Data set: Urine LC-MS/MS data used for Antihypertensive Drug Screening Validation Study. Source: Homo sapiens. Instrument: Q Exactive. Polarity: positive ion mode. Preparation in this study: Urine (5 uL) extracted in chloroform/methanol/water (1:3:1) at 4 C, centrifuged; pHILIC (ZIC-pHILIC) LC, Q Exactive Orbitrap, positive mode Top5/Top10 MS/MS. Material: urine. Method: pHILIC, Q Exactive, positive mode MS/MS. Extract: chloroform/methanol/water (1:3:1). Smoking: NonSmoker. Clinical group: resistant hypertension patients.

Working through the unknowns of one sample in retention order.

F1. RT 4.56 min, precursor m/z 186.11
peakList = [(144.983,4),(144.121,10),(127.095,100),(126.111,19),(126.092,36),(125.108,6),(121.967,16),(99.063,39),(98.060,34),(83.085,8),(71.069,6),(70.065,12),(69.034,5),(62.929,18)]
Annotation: Unassigned.

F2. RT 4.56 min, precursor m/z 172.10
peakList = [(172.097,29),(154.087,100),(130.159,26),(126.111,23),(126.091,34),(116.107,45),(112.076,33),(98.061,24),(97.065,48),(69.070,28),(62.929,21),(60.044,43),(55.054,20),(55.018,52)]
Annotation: Not annotated.

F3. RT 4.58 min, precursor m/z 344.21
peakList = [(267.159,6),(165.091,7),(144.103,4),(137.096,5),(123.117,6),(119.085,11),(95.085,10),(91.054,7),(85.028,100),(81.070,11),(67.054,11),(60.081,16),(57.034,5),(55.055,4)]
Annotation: Fragments with one fitting formula: 137.096 C9H13O+, 123.117 C9H15+, 119.085 C9H11+, 95.085 C7H11+, 91.054 C7H7+, 85.028 C4H5O2+, 81.070 C6H9+, 67.054 C5H7+, 60.081 C3H10N+. Possible markers: 85.028 (the acylcarnitine marker).

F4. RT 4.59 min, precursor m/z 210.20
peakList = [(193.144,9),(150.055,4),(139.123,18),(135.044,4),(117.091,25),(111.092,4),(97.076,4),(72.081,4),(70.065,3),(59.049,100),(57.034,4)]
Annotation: Unknown.

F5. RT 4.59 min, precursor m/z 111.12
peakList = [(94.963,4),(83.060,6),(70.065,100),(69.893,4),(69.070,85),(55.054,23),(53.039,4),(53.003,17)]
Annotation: Unknown.

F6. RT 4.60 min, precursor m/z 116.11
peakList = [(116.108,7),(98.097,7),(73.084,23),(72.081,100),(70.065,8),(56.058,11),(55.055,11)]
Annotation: No annotation.

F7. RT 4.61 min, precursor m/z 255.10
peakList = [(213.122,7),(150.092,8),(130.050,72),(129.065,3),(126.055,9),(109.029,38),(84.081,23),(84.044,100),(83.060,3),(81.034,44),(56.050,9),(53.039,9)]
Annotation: Fragments with one fitting formula: 150.092 C9H12NO+, 109.029 C6H5O2+, 84.081 C5H10N+, 84.044 C4H6NO+, 81.034 C5H5O+, 56.050 C3H6N+, 53.039 C4H5+. Possible markers: 84.081 (lysine or pipecolate immonium), 84.044 (glutamate or glutamine fragment).

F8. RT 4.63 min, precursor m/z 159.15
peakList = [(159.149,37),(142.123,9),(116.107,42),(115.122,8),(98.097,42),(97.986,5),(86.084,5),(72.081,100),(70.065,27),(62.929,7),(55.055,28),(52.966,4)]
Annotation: Fragments with one fitting formula: 98.097 C6H12N+, 72.081 C4H10N+, 70.065 C4H8N+, 55.055 C4H7+. Possible markers: 70.065 (proline immonium).
